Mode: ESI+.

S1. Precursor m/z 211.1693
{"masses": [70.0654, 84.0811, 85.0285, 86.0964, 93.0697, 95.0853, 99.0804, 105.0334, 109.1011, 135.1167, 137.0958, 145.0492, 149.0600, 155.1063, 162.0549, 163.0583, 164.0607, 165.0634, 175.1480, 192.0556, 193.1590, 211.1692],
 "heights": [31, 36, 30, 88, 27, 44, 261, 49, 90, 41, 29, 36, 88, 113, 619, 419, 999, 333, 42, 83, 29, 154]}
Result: C13H23O2+; most likely C13H22O2 as [M+H]+. No structure assigned. Much of the strong signal is not assigned to this ion. Eluted at 1.6 min.

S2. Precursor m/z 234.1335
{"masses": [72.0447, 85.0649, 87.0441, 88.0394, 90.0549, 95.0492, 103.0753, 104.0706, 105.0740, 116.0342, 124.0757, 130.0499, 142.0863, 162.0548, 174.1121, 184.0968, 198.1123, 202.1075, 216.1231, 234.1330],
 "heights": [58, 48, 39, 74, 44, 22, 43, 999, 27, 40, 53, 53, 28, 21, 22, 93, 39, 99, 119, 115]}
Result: Tentatively Methyl pantothenate, COC(=O)CCNC(=O)C(O)C(C)(C)CO (C10H19NO5, [M+H]+). Class: Carboxylic acids and derivatives. Confidence 0.65. Eluted at 1.6 min.
Peaks:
72.0447: C3H6NO+ (loss of C7H14O4)
85.0649: C5H9O+ (loss of C5H11NO4)
88.0394: C3H6NO2+ (loss of C7H14O3)
90.0549: C3H8NO2+ (loss of C7H12O3)
103.0753: C5H11O2+ (loss of C5H9NO3)
104.0706: C4H10NO2+ (loss of C6H10O3)
124.0757: C7H10NO+ (loss of C3H10O4)
130.0499: C5H8NO3+ (loss of C5H12O2)
184.0968: C9H14NO3+ (loss of CH6O2)
202.1075: C9H16NO4+ (loss of CH4O)
216.1231: C10H18NO4+ (loss of H2O)
234.1330: precursor
Ranked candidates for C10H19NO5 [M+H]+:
Methyl pantothenate, COC(=O)CCNC(=O)C(O)C(C)(C)CO: 65%
other: 35%

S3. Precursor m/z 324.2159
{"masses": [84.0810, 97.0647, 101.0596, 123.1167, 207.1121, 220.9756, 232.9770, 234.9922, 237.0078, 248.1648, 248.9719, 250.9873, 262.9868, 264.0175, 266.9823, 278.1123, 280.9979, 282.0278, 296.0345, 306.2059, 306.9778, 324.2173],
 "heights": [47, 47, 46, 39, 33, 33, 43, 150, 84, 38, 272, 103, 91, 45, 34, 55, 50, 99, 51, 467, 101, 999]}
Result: Ion formula probably C18H30NO4+. This scan alone may not settle the call. Eluted at 1.6 min.

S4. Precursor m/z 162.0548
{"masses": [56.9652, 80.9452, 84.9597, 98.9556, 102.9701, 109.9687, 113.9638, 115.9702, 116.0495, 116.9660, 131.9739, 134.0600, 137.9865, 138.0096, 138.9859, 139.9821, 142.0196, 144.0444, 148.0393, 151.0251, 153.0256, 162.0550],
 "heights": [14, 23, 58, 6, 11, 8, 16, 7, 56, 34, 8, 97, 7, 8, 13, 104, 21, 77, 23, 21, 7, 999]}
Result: C9H8NO2+; most likely C9H7NO2 as [M+H]+. No structure assigned. Eluted at 1.6 min.

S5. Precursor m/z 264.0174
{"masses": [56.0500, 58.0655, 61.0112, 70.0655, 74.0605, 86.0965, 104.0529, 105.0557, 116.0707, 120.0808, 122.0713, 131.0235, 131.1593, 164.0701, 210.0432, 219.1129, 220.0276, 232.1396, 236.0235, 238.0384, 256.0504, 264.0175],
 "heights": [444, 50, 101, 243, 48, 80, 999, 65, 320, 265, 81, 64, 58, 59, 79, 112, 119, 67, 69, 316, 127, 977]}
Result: Mass differences fit CO2 to 220.0276. Low-mass fragments fit 70.0655 C4H8N+, 56.0500 C3H6N+. Possible markers: 70.0655 (proline immonium). Candidate ion formulas, none certain: C8H10NO7S+ (score 0.42, explains 57%). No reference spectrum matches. Eluted at 1.7 min.

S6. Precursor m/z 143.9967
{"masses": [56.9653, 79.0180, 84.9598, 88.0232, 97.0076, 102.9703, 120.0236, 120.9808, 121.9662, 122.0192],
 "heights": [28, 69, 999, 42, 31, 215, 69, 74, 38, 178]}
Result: Likely inorganic or metal-containing ion. Confidence 0.80. Eluted at 1.7 min.

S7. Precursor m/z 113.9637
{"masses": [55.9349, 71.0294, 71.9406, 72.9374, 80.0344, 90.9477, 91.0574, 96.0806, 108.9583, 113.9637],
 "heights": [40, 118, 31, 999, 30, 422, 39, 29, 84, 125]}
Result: Likely iron adduct ion: FeC2H4NO+. Confidence 0.97. Eluted at 1.7 min.

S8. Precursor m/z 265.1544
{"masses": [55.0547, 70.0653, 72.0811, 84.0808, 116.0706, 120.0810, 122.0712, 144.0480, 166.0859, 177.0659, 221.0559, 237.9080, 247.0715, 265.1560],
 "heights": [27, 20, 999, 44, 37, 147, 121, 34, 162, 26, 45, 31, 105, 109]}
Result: Likely Valylphenylalanine, CC(C)C(N)C(=O)NC(Cc1ccccc1)C(=O)O or a close isomer (C14H20N2O3, [M+H]+). Class: Carboxylic acids and derivatives. Confidence 0.78. Eluted at 1.8 min.
Peaks:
72.0811: C4H10N+ (loss of C10H11NO3)
84.0808: C5H10N+ (loss of C9H11NO3)
120.0810: C8H10N+ (loss of C6H11NO3)
166.0859: C9H12NO2+ (loss of C5H9NO)
265.1560: precursor
Ranked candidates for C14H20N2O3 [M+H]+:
Valylphenylalanine, CC(C)C(N)C(=O)NC(Cc1ccccc1)C(=O)O: 78%
other: 22%

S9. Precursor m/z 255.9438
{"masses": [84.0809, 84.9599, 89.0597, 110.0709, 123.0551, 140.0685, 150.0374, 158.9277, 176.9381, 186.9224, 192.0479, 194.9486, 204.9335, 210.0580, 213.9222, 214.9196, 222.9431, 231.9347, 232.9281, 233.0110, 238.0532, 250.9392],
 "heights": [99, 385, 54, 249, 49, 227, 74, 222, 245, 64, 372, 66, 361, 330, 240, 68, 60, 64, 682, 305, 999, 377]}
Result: Likely inorganic or metal-containing ion. Confidence 0.80. Eluted at 1.8 min.

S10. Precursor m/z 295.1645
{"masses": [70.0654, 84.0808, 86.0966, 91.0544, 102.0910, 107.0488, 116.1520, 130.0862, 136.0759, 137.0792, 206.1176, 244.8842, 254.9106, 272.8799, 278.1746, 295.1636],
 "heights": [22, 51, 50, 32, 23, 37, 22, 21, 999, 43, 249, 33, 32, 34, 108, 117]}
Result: Likely H-Tyr-Ile-OH, CCC(C)C(NC(=O)C(N)Cc1ccc(O)cc1)C(=O)O or a close isomer (C15H22N2O4, [M+H]+). Class: Carboxylic acids and derivatives. Confidence 0.89. Eluted at 1.8 min.
Peaks:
84.0808: C5H10N+
86.0966: C5H12N+
136.0759: C8H10NO+ (loss of C7H13NO3)
206.1176: C12H16NO2+ (loss of C3H7NO2)
295.1636: precursor
Ranked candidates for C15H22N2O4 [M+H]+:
H-Tyr-Ile-OH, CCC(C)C(NC(=O)C(N)Cc1ccc(O)cc1)C(=O)O: 15%
H-Tyr-Leu-OH, CC(C)CC(NC(=O)C(N)Cc1ccc(O)cc1)C(=O)O: 9%
other: 76%

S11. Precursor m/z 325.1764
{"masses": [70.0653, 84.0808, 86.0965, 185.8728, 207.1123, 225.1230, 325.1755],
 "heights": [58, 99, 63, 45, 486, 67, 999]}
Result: Ion formula probably C16H25N2O5+. This scan alone may not settle the call. Confidence 0.55. Eluted at 1.8 min.
Peaks:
70.0653: C4H8N+
84.0808: C5H10N+
86.0965: C5H12N+
207.1123: C11H15N2O2+ (loss of C5H10O3)
225.1230: C11H17N2O3+ (loss of C5H8O2)
325.1755: precursor

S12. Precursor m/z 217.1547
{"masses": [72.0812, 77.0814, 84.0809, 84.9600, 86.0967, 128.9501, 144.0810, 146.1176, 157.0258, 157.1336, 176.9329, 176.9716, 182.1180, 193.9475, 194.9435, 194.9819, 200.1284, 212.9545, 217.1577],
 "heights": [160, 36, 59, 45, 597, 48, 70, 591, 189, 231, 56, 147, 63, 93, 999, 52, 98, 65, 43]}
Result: C10H21N2O3+; most likely C10H20N2O3 as [M+H]+. No structure assigned. Class: Carboxylic acids and derivatives. Confidence 0.94. Eluted at 1.8 min.
Peaks:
72.0812: C4H10N+ (loss of C6H11NO3)
84.0809: C5H10N+ (loss of C5H11NO3)
86.0967: C5H12N+ (loss of C5H9NO3)
146.1176: C7H16NO2+ (loss of C3H5NO)
157.1336: C8H17N2O+ (loss of C2H4O2)
182.1180: C10H16NO2+ (loss of H2O + NH3)
200.1284: C10H18NO3+ (loss of NH3)

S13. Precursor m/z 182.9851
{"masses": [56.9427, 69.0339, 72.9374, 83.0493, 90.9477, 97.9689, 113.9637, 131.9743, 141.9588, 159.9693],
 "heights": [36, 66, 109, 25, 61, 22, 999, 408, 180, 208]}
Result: Likely inorganic or metal-containing ion. Confidence 0.80. Eluted at 1.9 min.

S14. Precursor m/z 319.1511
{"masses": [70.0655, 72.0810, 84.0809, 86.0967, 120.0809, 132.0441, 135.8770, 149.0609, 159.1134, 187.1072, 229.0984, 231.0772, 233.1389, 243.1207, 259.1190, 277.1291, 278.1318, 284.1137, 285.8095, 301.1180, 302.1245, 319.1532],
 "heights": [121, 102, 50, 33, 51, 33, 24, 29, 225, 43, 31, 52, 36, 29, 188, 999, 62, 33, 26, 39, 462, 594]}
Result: Ion formula probably C14H19N6O3+. Confidence 0.77. Eluted at 1.9 min.
Peaks:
70.0655: C4H8N+
72.0810: C4H10N+
84.0809: C5H10N+
120.0809: C8H10N+ (loss of C6H9N5O3)
159.1134: C7H15N2O2+ (loss of C7H4N4O)
187.1072: C8H15N2O3+ (loss of C6H4N4)
231.0772: C12H11N2O3+ (loss of C2H8N4)
259.1190: C13H15N4O2+ (loss of CH4N2O)
277.1291: C13H17N4O3+ (loss of CH2N2)
302.1245: C14H16N5O3+ (loss of NH3)
319.1532: precursor

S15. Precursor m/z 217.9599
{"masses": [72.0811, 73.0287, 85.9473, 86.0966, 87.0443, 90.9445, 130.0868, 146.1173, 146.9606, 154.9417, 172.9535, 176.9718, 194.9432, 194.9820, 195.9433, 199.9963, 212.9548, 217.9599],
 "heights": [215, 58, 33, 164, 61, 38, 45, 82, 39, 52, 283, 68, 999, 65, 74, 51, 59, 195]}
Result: Likely inorganic or metal-containing ion. Confidence 0.80. Eluted at 1.9 min.

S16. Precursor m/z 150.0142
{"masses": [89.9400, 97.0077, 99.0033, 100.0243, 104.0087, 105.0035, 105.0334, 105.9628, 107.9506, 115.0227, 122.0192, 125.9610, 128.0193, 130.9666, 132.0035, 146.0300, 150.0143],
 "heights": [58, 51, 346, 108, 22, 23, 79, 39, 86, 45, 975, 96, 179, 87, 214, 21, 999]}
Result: Mass differences fit H2O to 132.0035, CO to 122.0192. No formula scored well. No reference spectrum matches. Eluted at 1.9 min.

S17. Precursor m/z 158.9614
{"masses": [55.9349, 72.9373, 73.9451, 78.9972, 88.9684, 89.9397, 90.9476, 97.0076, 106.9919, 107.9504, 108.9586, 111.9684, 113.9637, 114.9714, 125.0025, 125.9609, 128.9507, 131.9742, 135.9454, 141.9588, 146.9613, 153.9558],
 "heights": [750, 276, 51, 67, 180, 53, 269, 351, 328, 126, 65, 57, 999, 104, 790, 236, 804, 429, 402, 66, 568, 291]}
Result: Likely inorganic or metal-containing ion. Confidence 0.80. Eluted at 1.9 min.

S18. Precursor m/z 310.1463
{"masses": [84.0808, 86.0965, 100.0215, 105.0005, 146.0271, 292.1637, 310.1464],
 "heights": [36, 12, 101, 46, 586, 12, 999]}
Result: Candidate ion formulas, none certain: C16H24NO3S+ (score 0.83, explains 73%). The first would be C16H23NO3S as [M+H]+. If C16H24NO3S+: fragment formulas: 146.0271 C5H8NO2S+, 105.0005 C3H5O2S+, 100.0215 C4H6NS+, 84.0808 C5H10N+. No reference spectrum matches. Eluted at 1.9 min.

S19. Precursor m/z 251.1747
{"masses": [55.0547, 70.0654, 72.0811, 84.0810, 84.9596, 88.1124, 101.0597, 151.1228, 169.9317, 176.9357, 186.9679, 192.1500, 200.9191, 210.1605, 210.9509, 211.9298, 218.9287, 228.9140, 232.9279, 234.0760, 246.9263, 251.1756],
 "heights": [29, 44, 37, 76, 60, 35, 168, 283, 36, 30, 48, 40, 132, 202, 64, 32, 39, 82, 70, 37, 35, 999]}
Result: Ion formula probably C14H23N2O2+. This scan alone may not settle the call. Confidence 0.73. Eluted at 2.0 min.
Peaks:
55.0547: C4H7+ (loss of C10H16N2O2)
70.0654: C4H8N+ (loss of C10H15NO2)
72.0811: C4H10N+ (loss of C10H13NO2)
84.0810: C5H10N+ (loss of C9H13NO2)
88.1124: C5H14N+ (loss of C9H9NO2)
101.0597: C5H9O2+ (loss of C9H14N2)
151.1228: C9H15N2+ (loss of C5H8O2)
192.1500: C13H20O+•
251.1756: precursor

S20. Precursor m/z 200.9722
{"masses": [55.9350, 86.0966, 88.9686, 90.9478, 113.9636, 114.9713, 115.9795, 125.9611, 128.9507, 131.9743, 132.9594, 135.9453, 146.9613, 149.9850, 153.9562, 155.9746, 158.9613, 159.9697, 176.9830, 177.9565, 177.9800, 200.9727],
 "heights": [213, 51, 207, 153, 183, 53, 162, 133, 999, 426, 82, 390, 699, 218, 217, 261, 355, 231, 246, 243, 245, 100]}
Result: Likely iron adduct ion: FeC5H7NO4+. Confidence 0.97. Eluted at 2.0 min.

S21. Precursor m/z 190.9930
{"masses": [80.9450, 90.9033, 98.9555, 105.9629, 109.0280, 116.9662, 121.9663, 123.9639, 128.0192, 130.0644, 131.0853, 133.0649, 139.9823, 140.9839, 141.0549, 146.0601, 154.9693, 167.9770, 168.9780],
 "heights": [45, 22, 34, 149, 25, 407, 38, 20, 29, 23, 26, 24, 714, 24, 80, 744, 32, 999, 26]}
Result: Likely inorganic or metal-containing ion. Confidence 0.80. Eluted at 2.0 min.

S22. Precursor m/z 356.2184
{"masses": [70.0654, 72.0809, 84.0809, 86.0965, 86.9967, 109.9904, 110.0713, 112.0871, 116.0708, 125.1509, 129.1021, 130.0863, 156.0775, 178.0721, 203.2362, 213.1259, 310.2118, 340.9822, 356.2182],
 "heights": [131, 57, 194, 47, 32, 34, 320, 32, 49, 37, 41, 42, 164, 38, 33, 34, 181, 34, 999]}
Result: C17H30N3O5+; most likely C17H29N3O5 as [M+H]+. No structure assigned. Class: Carboxylic acids and derivatives. This scan alone may not settle the call. Confidence 0.77. Eluted at 2.0 min.
Peaks:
70.0654: C4H8N+
72.0809: C4H10N+
84.0809: C5H10N+
86.0965: C5H12N+
110.0713: C5H8N3+
112.0871: C5H10N3+
116.0708: C5H10NO2+
129.1021: C6H13N2O+
130.0863: C6H12NO2+
156.0775: C6H10N3O2+
178.0721: C6H12NO5+ (loss of C11H18N2)
213.1259: C15H17O+ (loss of C2H13N3O4)
310.2118: C16H28N3O3+ (loss of CH2O2)
356.2182: precursor

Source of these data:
Species: Mus musculus
Instrument: Q Exactive
Preparation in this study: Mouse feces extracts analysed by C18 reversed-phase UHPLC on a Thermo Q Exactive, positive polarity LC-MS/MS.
Genotype: wild type
Medium: normal chow diet
Material: feces
Project: SEED - Fpr1
